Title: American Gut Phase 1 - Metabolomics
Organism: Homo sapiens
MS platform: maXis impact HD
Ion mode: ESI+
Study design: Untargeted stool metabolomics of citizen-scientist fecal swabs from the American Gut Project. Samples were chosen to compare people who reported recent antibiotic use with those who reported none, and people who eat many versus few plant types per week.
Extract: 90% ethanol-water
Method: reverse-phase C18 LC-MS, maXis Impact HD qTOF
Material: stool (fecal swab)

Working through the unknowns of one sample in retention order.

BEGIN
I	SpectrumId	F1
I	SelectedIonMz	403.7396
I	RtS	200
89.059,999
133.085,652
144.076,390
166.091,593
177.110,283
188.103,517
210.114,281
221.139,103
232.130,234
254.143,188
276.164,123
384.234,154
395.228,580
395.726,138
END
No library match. No formula scored well. By mass alone: 89.059 C4H9O2+.

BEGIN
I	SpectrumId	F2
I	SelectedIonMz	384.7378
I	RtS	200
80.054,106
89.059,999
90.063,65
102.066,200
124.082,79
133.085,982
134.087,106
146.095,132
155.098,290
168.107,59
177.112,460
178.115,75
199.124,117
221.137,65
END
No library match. No formula scored well. By mass alone: 102.066 C3H8N3O+, 89.059 C4H9O2+.

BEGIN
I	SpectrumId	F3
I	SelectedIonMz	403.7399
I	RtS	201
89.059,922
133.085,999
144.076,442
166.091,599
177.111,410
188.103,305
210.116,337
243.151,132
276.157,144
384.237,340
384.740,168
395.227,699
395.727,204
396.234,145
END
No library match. No formula scored well. By mass alone: 144.076 C5H10N3O2+, 89.059 C4H9O2+.

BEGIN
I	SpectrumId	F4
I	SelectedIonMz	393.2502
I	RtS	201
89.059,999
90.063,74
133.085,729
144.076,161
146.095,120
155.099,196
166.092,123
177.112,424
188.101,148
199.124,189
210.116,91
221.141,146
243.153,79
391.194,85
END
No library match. No formula scored well. By mass alone: 144.076 C5H10N3O2+, 89.059 C4H9O2+.

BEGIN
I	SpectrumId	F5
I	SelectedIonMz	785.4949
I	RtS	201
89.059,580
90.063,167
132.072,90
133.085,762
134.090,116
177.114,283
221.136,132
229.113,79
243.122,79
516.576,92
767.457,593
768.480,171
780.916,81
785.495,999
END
Best ion formula, uncertain: C34H74NO18+. What was isolated is the M+1 isotope of that ion.

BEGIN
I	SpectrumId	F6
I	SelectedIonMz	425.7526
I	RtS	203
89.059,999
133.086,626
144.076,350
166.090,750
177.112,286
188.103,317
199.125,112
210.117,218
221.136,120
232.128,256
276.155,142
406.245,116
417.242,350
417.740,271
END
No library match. No formula scored well. By mass alone: 144.076 C5H10N3O2+, 89.059 C4H9O2+.

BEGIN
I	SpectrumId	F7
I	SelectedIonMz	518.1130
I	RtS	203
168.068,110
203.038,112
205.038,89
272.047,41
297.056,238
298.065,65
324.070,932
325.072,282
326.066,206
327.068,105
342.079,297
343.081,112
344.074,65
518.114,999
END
Tentatively 1-hydroxymidazolam beta-glucuronide, O=C(O)C1OC(OCc2ncc3n2-c2ccc(Cl)cc2C(c2ccccc2F)=NC3)C(O)C(O)C1O or a related isomer (C24H21ClFN3O7, [M+H]+).
Peak formulas, by exact mass: 168.068 = C11H8N2+•; 297.056 = C17H10FO4+; 324.070 = C18H12ClFN3+ (C6H10O7 lost); 344.074 = C17H14NO7+ (C7H8ClFN2 lost); 518.114 = C24H22ClFN3O7+ precursor
Ranked candidates for C24H21ClFN3O7 [M+H]+: 64% 1-hydroxymidazolam beta-glucuronide, O=C(O)C1OC(OCc2ncc3n2-c2ccc(Cl)cc2C(c2ccccc2F)=NC3)C(O)C(O)C1O; 5% 4-hydroxymidazolam beta-glucuronide, Cc1ncc2n1-c1ccc(Cl)cc1C(c1ccccc1F)=NC2OC1OC(C(=O)O)C(O)C(O)C1O; 31% other

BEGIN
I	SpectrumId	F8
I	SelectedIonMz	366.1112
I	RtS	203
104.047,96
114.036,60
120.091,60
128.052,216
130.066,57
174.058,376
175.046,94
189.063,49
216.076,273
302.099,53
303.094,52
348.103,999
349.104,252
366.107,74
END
Best ion formula, uncertain: C16H20N3O5S+.
Peak formulas, by exact mass: 128.052 = C6H10NS+; 174.058 = C7H12NO2S+ (C9H8N2O3 lost); 216.076 = C11H10N3O2+ (C5H10O3S lost); 348.103 = C16H18N3O4S+ (H2O lost); 366.107 = C16H20N3O5S+ precursor

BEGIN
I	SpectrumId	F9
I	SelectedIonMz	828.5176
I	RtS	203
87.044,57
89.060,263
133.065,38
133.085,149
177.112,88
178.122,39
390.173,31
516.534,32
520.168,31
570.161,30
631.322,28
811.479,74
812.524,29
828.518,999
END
[M+NH4]+ of C36H74O19, probably OCCOCCOCCOCCOCCOCCOCCOCCOCCOCCOCCOCCOCCOCCOCCOCCOCCOCCO.
Peak formulas, by exact mass: 87.044 = C4H7O2+; 89.060 = C4H9O2+ (piece *CCOCCO); 133.065 = C9H9O+; 133.085 = C6H13O3+ (piece *CCOCCOCCO); 178.122 = C11H16NO+; 390.173 = C17H28NO9+; 828.518 = C36H78NO19+ precursor
Ranked candidates for C36H74O19 [M+NH4]+: 71% OCCOCCOCCOCCOCCOCCOCCOCCOCCOCCOCCOCCOCCOCCOCCOCCOCCOCCO; 29% other

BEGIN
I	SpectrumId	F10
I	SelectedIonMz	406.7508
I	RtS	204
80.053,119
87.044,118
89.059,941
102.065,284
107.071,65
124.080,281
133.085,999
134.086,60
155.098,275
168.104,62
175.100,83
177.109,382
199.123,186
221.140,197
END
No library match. No formula scored well. By mass alone: 102.065 C3H8N3O+, 89.059 C4H9O2+, 87.044 C4H7O2+.

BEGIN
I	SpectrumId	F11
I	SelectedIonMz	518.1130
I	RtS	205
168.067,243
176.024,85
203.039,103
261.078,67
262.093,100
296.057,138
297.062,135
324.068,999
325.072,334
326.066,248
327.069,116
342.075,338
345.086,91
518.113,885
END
Tentatively 1-hydroxymidazolam beta-glucuronide, O=C(O)C1OC(OCc2ncc3n2-c2ccc(Cl)cc2C(c2ccccc2F)=NC3)C(O)C(O)C1O or a related isomer (C24H21ClFN3O7, [M+H]+).
Peak formulas, by exact mass: 168.067 = C5H11FNO4+; 203.039 = C8H9ClFN2O+; 262.093 = C10H16NO7+; 324.068 = C18H12ClFN3+ (C6H10O7 lost); 518.113 = C24H22ClFN3O7+ precursor
Ranked candidates for C24H21ClFN3O7 [M+H]+: 60% 1-hydroxymidazolam beta-glucuronide, O=C(O)C1OC(OCc2ncc3n2-c2ccc(Cl)cc2C(c2ccccc2F)=NC3)C(O)C(O)C1O; 5% 4-hydroxymidazolam beta-glucuronide, Cc1ncc2n1-c1ccc(Cl)cc1C(c1ccccc1F)=NC2OC1OC(C(=O)O)C(O)C(O)C1O; 35% other

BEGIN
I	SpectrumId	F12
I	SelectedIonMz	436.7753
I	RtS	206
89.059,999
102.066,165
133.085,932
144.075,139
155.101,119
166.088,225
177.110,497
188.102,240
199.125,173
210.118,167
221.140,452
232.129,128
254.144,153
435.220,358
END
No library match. No formula scored well. By mass alone: 89.059 C4H9O2+.

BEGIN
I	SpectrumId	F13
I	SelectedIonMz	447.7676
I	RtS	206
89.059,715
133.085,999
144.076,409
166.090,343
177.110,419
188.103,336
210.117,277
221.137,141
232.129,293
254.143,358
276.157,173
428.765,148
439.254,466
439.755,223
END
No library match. No formula scored well. By mass alone: 144.076 C5H10N3O2+, 89.059 C4H9O2+.

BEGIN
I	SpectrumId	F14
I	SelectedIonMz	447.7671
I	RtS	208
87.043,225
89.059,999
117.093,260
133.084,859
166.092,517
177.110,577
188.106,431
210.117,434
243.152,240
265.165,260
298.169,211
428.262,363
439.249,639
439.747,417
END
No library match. No formula scored well. By mass alone: 89.059 C4H9O2+, 87.043 C4H7O2+.

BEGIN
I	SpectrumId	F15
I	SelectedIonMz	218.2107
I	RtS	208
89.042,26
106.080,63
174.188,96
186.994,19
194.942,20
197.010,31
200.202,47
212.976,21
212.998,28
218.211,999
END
Ion formula C12H28NO2+; adduct and structure open. A better scan would help confirm this.

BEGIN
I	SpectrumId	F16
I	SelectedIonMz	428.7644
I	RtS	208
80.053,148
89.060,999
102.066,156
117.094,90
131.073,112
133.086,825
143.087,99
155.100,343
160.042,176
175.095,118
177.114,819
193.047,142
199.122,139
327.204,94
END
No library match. No formula scored well. By mass alone: 133.086 C6H13O3+, 89.060 C4H9O2+.

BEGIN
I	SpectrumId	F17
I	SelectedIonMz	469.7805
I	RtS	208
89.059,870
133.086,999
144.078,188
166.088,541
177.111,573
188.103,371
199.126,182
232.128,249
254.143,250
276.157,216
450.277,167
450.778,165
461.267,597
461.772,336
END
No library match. No formula scored well. By mass alone: 133.086 C6H13O3+, 89.059 C4H9O2+.

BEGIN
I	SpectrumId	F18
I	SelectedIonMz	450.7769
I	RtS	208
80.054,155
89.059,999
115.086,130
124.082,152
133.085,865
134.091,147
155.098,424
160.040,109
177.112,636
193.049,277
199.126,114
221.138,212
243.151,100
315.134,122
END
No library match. No formula scored well. By mass alone: 115.086 C5H11N2O+, 89.059 C4H9O2+.

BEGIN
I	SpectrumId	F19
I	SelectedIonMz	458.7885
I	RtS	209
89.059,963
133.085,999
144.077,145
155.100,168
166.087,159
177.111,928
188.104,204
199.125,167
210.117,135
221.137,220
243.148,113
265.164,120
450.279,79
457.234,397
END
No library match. No formula scored well. By mass alone: 89.059 C4H9O2+.

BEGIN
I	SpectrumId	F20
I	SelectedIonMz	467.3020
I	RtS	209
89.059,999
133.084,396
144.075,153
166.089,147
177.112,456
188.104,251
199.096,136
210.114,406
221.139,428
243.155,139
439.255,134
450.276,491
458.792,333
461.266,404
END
Best ion formula, uncertain: C26H43O7+. A better scan would help confirm this.

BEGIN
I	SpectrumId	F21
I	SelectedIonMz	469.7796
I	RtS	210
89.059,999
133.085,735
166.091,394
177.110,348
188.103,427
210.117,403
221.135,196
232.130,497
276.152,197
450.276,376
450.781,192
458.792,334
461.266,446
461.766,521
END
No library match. No formula scored well. By mass alone: 89.059 C4H9O2+.

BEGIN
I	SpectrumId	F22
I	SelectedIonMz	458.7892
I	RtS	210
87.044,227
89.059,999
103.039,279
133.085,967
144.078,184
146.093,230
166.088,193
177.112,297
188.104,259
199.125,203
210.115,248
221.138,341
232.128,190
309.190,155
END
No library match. No formula scored well. By mass alone: 103.039 C4H7O3+, 89.059 C4H9O2+, 87.044 C4H7O2+.

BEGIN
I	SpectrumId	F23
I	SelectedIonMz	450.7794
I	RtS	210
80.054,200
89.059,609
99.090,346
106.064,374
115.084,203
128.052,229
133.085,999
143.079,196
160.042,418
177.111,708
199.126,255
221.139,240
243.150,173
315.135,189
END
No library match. No formula scored well. By mass alone: 106.064 C7H8N+, 89.059 C4H9O2+.

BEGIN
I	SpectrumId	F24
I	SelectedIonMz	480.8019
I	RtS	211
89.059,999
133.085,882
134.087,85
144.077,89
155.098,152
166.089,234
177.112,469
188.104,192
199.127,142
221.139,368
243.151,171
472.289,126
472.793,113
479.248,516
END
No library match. No formula scored well. By mass alone: 89.059 C4H9O2+.

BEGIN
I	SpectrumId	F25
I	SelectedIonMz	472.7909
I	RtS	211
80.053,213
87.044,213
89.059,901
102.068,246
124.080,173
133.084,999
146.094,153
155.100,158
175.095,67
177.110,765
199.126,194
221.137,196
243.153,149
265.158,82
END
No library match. No formula scored well. By mass alone: 89.059 C4H9O2+, 87.044 C4H7O2+.

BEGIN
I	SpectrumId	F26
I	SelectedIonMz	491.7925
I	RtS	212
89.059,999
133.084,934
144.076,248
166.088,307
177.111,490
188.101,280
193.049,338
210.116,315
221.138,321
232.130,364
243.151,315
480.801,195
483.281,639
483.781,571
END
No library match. No formula scored well. By mass alone: 144.076 C5H10N3O2+, 89.059 C4H9O2+.

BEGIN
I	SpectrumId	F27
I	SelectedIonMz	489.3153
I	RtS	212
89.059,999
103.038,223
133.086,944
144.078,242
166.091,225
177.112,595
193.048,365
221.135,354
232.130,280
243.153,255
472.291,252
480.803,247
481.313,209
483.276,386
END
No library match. No formula scored well. By mass alone: 133.086 C6H13O3+, 103.038 C4H7O3+, 89.059 C4H9O2+.

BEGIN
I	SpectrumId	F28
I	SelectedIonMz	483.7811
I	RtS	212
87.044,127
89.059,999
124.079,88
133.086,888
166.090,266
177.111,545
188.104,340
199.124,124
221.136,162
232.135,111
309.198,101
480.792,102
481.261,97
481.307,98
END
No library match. No formula scored well. By mass alone: 89.059 C4H9O2+, 87.044 C4H7O2+.

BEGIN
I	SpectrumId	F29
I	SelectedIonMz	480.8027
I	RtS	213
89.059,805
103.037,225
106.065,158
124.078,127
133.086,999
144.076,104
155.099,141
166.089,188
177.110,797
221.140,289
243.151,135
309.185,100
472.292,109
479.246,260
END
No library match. No formula scored well. By mass alone: 144.076 C5H10N3O2+, 106.065 C7H8N+, 89.059 C4H9O2+.
